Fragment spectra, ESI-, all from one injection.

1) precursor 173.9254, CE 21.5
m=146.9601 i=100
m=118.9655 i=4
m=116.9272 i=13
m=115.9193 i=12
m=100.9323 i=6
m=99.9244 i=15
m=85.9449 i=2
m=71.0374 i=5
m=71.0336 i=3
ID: Likely inorganic or metal-containing ion. Eluted at 39.7 min.

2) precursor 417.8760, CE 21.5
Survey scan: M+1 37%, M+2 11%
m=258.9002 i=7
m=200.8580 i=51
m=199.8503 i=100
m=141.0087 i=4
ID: Likely inorganic or metal-containing ion. Eluted at 39.7 min.

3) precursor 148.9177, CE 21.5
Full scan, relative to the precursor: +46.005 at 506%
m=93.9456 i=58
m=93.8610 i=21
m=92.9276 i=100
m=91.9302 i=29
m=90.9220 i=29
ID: Likely inorganic or metal-containing ion. Eluted at 39.7 min.

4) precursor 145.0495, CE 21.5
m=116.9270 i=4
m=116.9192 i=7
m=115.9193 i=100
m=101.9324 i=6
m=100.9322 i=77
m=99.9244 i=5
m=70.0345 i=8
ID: Likely inorganic or metal-containing ion. The spectrum may be mixed. Eluted at 39.7 min.

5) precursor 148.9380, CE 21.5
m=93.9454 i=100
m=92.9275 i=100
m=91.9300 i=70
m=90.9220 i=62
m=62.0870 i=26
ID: Likely inorganic or metal-containing ion. The spectrum may be mixed. Eluted at 39.7 min.

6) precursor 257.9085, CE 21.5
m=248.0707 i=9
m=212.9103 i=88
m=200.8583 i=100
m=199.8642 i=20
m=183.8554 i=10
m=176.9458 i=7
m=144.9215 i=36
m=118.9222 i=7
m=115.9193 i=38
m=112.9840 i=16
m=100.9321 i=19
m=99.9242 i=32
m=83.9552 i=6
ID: Likely inorganic or metal-containing ion. Eluted at 39.7 min.

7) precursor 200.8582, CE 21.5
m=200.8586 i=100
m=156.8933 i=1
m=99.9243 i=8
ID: Likely inorganic or metal-containing ion. A better scan would help confirm this. Eluted at 39.7 min.

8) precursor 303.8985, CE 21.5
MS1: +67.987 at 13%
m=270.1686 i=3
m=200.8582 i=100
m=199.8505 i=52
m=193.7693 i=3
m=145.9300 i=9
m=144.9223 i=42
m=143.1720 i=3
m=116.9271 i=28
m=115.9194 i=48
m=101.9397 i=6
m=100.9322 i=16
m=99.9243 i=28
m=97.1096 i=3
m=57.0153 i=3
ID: Likely inorganic or metal-containing ion. Eluted at 39.7 min.

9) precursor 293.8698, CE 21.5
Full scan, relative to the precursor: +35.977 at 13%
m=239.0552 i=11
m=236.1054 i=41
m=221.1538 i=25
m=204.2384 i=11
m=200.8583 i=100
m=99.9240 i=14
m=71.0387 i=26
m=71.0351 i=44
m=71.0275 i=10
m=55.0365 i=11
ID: Likely inorganic or metal-containing ion. Eluted at 39.7 min.

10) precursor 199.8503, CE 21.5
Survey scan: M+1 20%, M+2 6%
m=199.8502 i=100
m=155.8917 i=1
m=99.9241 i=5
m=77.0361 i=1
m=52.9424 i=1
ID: Likely inorganic or metal-containing ion. Eluted at 39.7 min.

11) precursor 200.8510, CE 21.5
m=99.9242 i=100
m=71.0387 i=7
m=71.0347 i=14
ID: Likely inorganic or metal-containing ion. A better scan would help confirm this. The spectrum may be mixed. Eluted at 39.7 min.

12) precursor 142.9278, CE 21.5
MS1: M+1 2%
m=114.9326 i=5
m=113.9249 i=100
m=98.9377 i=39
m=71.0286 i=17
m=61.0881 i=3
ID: Likely inorganic or metal-containing ion. A better scan would help confirm this. Eluted at 39.7 min.

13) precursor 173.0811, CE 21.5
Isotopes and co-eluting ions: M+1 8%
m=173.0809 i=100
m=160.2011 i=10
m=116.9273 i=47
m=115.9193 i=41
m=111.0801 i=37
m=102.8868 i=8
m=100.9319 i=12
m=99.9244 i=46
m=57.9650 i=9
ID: Likely inorganic or metal-containing ion. Eluted at 39.8 min.

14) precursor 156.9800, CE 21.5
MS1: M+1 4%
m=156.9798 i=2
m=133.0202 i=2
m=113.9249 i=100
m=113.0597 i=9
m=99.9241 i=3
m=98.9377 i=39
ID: Likely inorganic or metal-containing ion. Eluted at 39.8 min.

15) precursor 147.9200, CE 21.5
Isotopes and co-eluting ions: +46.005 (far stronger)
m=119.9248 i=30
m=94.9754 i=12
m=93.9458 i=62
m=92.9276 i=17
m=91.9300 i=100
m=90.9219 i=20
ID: Likely inorganic or metal-containing ion. Eluted at 39.8 min.

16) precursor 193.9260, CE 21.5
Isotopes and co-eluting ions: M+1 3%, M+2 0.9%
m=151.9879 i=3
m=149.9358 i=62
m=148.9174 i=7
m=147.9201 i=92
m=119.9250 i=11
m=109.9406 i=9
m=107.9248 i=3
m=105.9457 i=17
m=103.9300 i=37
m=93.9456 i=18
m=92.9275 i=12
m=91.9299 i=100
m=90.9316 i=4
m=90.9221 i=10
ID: Likely inorganic or metal-containing ion. Eluted at 39.8 min.

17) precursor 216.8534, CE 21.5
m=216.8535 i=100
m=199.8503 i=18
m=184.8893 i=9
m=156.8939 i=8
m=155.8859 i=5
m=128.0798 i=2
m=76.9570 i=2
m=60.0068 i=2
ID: Likely inorganic or metal-containing ion. Eluted at 39.8 min.

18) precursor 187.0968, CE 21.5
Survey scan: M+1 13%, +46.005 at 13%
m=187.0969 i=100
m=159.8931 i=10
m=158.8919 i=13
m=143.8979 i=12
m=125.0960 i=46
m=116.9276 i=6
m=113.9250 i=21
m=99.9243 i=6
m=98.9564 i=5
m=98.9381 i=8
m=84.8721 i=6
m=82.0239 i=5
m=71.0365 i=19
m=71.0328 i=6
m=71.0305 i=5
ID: Likely inorganic or metal-containing ion. A better scan would help confirm this. Eluted at 39.8 min.

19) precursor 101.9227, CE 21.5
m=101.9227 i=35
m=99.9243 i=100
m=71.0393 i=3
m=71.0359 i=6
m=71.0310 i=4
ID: Likely inorganic or metal-containing ion. A better scan would help confirm this. The spectrum may be mixed. Eluted at 39.8 min.

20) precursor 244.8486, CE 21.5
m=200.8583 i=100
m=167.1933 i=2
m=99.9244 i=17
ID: Likely inorganic or metal-containing ion. A better scan would help confirm this. Eluted at 39.8 min.

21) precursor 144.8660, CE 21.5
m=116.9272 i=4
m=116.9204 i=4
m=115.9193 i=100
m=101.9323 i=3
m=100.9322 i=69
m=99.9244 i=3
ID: Likely inorganic or metal-containing ion. The spectrum may be mixed. Eluted at 39.8 min.

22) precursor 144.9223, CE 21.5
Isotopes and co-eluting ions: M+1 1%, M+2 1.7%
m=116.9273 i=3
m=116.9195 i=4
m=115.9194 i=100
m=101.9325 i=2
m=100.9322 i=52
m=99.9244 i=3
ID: Likely inorganic or metal-containing ion. Eluted at 39.8 min.

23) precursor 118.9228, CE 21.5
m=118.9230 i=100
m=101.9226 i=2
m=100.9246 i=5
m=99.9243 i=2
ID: Likely inorganic or metal-containing ion. Eluted at 39.8 min.

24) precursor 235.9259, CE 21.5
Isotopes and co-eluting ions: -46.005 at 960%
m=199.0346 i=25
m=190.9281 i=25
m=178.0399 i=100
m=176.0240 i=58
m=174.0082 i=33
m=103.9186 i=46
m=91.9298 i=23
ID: Likely inorganic or metal-containing ion. A better scan would help confirm this. Eluted at 39.8 min.

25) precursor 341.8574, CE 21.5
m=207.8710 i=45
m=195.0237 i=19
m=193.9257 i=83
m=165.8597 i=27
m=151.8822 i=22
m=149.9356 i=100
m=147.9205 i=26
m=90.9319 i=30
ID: Likely inorganic or metal-containing ion. Eluted at 39.8 min.

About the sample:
Organism: Solanum lycopersicum
MS platform: Thermo Q Exactive Plus Orbitrap
Extract: isopropanol/chloroform/methanol lipid extraction
Method: C30 reversed phase, negative mode
Strain: Moneymaker
Treatment: control (no waterlogging)
Material: roots
Sample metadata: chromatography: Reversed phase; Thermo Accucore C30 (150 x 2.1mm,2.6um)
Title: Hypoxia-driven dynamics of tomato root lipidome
